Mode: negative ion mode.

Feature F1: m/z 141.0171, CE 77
Very strong, 50-100%:
59.0139 [C2H3O2- loss of C2H3NaO2]
ID: Ion formula probably C4H6NaO4-. This ion alone may not settle the call. Estimated probability 0.87. Elutes at 1022 s.

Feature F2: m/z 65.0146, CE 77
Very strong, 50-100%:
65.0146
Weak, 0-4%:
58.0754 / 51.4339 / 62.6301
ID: The ion is C3HN2-. This scan alone may not settle the call. Elutes at 1022 s.

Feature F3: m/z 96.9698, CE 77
Very strong, 50-100%:
78.9591 [CClO2- loss of H2O]
Strong, 15-50%:
96.9699 [CH2ClO3- (precursor)]
Medium, 4-15%:
62.1644 / 41.2970 / 75.4450 / 40.5209 / 50.8613
ID: Ion formula probably CH2ClO3-. This scan alone may not settle the call. Estimated probability 0.86. Elutes at 1022 s.
Structure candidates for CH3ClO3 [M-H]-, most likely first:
  chloromethanetriol, OC(O)(O)Cl, p=0.22
  other, p=0.78

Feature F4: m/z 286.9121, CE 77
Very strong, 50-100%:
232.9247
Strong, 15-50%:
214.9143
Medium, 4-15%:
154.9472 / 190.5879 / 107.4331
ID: Likely inorganic or metal-containing ion. This scan alone may not settle the call. Estimated probability 0.78. Elutes at 1023 s.

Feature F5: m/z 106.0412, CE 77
Very strong, 50-100%:
106.0413 [C5H4N3- (precursor)]
Strong, 15-50%:
41.0146
Medium, 4-15%:
65.0146 [C3HN2- loss of C2H3N] / 65.3176 / 73.2541 / 70.4118
ID: Ion C5H4N3-, likely [M-H]- of C5H5N3; structure open. Estimated probability 0.89. Elutes at 1023 s.
Structure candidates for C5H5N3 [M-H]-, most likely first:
  5-ethynyl-1H-imidazol-2-amine, C#Cc1cnc(N)[nH]1, p=0.10
  CC(CC#N)=NC#N (in silico), p=0.04
  other, p=0.86

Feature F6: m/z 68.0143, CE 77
Very strong, 50-100%:
68.0144 [C3H2NO- (precursor)] / 50.0037 [C3N- loss of H2O]
Medium, 4-15%:
62.9128 / 63.5631
ID: Ion C3H2NO-, likely [M-H]- of C3H3NO; structure open. This scan alone may not settle the call. Estimated probability 0.84. Elutes at 1023 s.

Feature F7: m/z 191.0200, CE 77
Very strong, 50-100%:
111.0092 [C5H3O3- loss of CH4O4]
Strong, 15-50%:
87.0088 [C3H3O3-] / 120.8267 / 66.6472
ID: [M-H]- of C6H8O7; a weak lead is Citric acid, O=C(O)CC(O)(CC(=O)O)C(=O)O or something close to it. This scan alone may not settle the call. Estimated probability 0.58. Elutes at 1024 s.
Structure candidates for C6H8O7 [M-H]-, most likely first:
  Citric acid, O=C(O)CC(O)(CC(=O)O)C(=O)O, p=0.43
  2-(dioxiran-3-ylmethyl)-2-hydroxybutanedioic acid, O=C(O)CC(O)(CC1OO1)C(=O)O, p=0.08
  Glucaro-1,4-lactone, O=C1OC(C(O)C(=O)O)C(O)C1O, p=0.04
  other, p=0.45

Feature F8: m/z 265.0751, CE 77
Very strong, 50-100%:
59.0140 [C2H3O2-]
Strong, 15-50%:
96.9601 [HO4S-] / 131.5249 / 63.6722 / 116.2763
ID: Ion formula probably C10H17O6S-. This scan alone may not settle the call. Estimated probability 0.87. Elutes at 1025 s.

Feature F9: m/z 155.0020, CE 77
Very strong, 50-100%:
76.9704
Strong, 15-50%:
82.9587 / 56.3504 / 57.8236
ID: Ion formula probably C3H7O5S-. This scan alone may not settle the call. Elutes at 1025 s.

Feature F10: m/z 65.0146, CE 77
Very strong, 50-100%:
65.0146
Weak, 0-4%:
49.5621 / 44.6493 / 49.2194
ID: The ion is C3HN2-. This scan alone may not settle the call. Elutes at 1026 s.

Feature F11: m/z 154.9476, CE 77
Very strong, 50-100%:
154.9477 [C2H3O4S2- (precursor)]
Strong, 15-50%:
76.9702 [CHO2S- loss of CH2O2S]
Medium, 4-15%:
93.4399 / 126.8510 / 50.1112
ID: The ion is C2H3O4S2-. This scan alone may not settle the call. Estimated probability 0.95. The spectrum may be mixed. Elutes at 1026 s.

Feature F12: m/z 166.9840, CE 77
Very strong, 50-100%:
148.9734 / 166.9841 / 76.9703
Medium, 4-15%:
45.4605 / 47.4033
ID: Likely inorganic or metal-containing ion. Estimated probability 0.80. Elutes at 1026 s.

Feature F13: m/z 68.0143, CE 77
Very strong, 50-100%:
68.0144 [C3H2NO- (precursor)]
Strong, 15-50%:
50.0037 [C3N- loss of H2O]
Medium, 4-15%:
44.6496 / 58.5143
ID: Ion C3H2NO-, likely [M-H]- of C3H3NO; structure open. This scan alone may not settle the call. Estimated probability 0.90. Elutes at 1027 s.
Structure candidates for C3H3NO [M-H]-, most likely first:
  2-aminocycloprop-2-en-1-one, Nc1cc1=O, p=0.04
  Propiolamide, C#CC(N)=O, p=0.04
  Acetyl cyanide, CC(=O)C#N, p=0.03
  other, p=0.89

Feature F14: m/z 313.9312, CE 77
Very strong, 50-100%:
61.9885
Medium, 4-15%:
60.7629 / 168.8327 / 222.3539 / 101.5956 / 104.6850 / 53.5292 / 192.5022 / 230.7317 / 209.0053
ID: Likely inorganic or metal-containing ion. This scan alone may not settle the call. Estimated probability 0.78. Elutes at 1027 s.

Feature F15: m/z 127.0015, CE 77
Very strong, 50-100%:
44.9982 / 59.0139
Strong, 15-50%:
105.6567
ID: Likely salt cluster ion: C3H4O4Na-. Estimated probability 0.97. Elutes at 1027 s.

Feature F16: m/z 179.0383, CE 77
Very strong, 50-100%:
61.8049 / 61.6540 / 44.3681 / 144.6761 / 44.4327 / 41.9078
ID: Ion formula probably C6H11O4S-. This scan alone may not settle the call. Much of the strong signal is not assigned to this ion. Elutes at 1028 s.

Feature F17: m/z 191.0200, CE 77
Very strong, 50-100%:
111.0088 [C5H3O3- loss of CH4O4]
Strong, 15-50%:
85.0300 [C4H5O2-] / 85.8934 / 99.9031 / 87.0092 [C3H3O3-]
ID: [M-H]- of C6H8O7; a weak lead is Citric acid, O=C(O)CC(O)(CC(=O)O)C(=O)O or something close to it. Estimated probability 0.62. Elutes at 1028 s.
Structure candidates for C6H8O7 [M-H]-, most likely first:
  Citric acid, O=C(O)CC(O)(CC(=O)O)C(=O)O, p=0.48
  2-(dioxiran-3-ylmethyl)-2-hydroxybutanedioic acid, O=C(O)CC(O)(CC1OO1)C(=O)O, p=0.10
  Glucaro-1,4-lactone, O=C1OC(C(O)C(=O)O)C(O)C1O, p=0.06
  other, p=0.36

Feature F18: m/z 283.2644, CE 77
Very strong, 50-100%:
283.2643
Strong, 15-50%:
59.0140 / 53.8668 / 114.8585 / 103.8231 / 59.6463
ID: The ion is C18H35O2-. This scan alone may not settle the call. Elutes at 1028 s.

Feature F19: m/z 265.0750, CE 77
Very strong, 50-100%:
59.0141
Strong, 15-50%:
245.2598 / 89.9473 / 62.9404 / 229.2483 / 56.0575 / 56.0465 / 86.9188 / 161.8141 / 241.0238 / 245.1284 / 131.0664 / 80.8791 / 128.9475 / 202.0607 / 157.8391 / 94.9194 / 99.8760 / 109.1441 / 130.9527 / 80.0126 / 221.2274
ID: Ion formula probably C10H17O6S-. This scan alone may not settle the call. Much of the strong signal is not assigned to this ion. Elutes at 1028 s.

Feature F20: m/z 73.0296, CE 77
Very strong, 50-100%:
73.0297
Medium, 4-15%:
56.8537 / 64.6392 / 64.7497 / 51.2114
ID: The ion is C3H5O2-. This scan alone may not settle the call. Elutes at 1029 s.

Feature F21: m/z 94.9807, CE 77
Very strong, 50-100%:
76.9701 [CHO2S- loss of H2O]
Strong, 15-50%:
94.9807 [CH3O3S- (precursor)]
Medium, 4-15%:
56.7020 / 56.3412
ID: Ion CH3O3S-, likely [M-H]- of CH4O3S; structure open. This scan alone may not settle the call. Estimated probability 0.71. Elutes at 1029 s.
Structure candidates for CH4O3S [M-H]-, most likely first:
  Methanesulfonic acid, CS(=O)(=O)O, p=0.26
  C=S(=O)(O)O, p=0.03
  other, p=0.71

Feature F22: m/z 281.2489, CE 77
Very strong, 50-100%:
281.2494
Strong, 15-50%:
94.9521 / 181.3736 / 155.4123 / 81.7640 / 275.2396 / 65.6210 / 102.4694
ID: The ion is C18H33O2-. This scan alone may not settle the call. Much of the strong signal is not assigned to this ion. Elutes at 1030 s.

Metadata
Species: Escherichia coli
MS platform: Thermo Orbitrap Exploris 240
Sample: strain: clinical isolate; material: bacterial cell pellet; dose: 4x MIC; time: 4 h
Dataset: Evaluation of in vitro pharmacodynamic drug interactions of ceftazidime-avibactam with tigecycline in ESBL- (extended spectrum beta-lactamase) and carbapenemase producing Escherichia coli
